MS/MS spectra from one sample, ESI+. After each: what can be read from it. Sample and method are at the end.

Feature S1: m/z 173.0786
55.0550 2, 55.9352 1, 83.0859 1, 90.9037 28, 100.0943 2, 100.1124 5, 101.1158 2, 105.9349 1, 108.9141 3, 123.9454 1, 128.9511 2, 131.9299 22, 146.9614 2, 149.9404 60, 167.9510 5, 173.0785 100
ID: Best ion formula, uncertain: C6H14NaO4+. Much of the strong signal is not assigned to this ion. Observed at 0.9 min.

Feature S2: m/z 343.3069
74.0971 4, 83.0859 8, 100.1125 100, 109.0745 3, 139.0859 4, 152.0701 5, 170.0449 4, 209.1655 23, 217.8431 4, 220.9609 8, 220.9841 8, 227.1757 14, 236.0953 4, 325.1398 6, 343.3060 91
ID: Fragments with one fitting formula: 100.1125 C6H14N+, 83.0859 C6H11+. Ranked ion formulas (unconfirmed): C18H39N4O2+ 0.14. Observed at 0.9 min.

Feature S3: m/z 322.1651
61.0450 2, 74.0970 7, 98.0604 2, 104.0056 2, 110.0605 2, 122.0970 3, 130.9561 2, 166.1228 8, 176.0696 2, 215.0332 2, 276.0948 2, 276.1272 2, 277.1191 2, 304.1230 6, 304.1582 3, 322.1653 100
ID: Best ion formula, uncertain: C17H24NO5+. This scan alone may not settle the call. Observed at 0.9 min.

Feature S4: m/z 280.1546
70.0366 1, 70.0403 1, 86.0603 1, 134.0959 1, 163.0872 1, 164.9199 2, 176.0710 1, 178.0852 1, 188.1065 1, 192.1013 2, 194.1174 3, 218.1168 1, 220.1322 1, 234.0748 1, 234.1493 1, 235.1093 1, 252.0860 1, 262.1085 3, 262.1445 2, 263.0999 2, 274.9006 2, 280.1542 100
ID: Best ion formula, uncertain: C15H22NO4+. Observed at 1.0 min.

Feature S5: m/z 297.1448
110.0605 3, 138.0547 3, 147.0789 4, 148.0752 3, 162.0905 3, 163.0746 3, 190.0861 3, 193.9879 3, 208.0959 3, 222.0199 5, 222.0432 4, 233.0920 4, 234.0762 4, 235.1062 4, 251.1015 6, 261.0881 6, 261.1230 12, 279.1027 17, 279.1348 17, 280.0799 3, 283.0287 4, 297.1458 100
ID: C14H21N2O5+; most likely C14H20N2O5 as [M+H]+. No structure assigned. Observed at 1.0 min.

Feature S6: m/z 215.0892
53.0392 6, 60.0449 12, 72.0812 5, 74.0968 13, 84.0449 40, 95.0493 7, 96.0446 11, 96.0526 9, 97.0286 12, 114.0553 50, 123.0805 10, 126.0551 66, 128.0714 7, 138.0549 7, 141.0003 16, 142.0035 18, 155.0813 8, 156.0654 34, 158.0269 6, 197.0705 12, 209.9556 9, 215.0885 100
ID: Fragments with one fitting formula: 138.0549 C7H8NO2+, 96.0446 C5H6NO+, 84.0449 C4H6NO+, 72.0812 C4H10N+, 60.0449 C2H6NO+, 53.0392 C4H5+. Observed at 1.0 min.

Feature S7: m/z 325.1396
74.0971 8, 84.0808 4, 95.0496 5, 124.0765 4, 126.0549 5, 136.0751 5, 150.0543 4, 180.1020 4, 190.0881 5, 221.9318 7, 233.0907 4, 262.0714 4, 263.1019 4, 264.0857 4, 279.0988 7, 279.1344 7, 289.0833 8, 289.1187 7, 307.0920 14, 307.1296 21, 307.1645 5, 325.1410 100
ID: Best ion formula, uncertain: C15H21N2O6+. (p = 0.61). Observed at 1.0 min.
Peak assignments: m/z 74.0971 C4H12N+; m/z 84.0808 C5H10N+; m/z 95.0496 C6H7O+; m/z 124.0765 C7H10NO+; m/z 126.0549 C6H8NO2+ (C9H13NO4 lost); m/z 136.0751 C8H10NO+ (C7H11NO5 lost); m/z 180.1020 C10H14NO2+ (C5H7NO4 lost); m/z 262.0714 C13H12NO5+ (C2H9NO lost); m/z 279.0988 C13H15N2O5+ (C2H6O lost); m/z 279.1344 C14H19N2O4+ (CH2O2 lost); m/z 289.1187 C15H17N2O4+ (2 H2O lost); m/z 307.1296 C15H19N2O5+ (H2O lost); m/z 325.1410 C15H21N2O6+ (precursor)

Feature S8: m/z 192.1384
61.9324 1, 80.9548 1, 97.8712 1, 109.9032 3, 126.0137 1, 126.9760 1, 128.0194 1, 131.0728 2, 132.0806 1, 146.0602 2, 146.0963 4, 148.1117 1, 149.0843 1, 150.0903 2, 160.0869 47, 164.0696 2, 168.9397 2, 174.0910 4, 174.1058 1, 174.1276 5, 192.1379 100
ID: Best ion formula, uncertain: C12H18NO+. Observed at 1.0 min.

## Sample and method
Source given for the study: environmental samples
Instrument: Q Exactive
Setting: shipboard incubation experiment
Material: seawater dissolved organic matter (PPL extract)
Method: LC-MS/MS positive mode, Q Exactive
Data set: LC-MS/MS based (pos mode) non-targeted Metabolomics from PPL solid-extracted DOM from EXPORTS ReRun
Tags: dom, EXPORTS, Marine Metabolomics
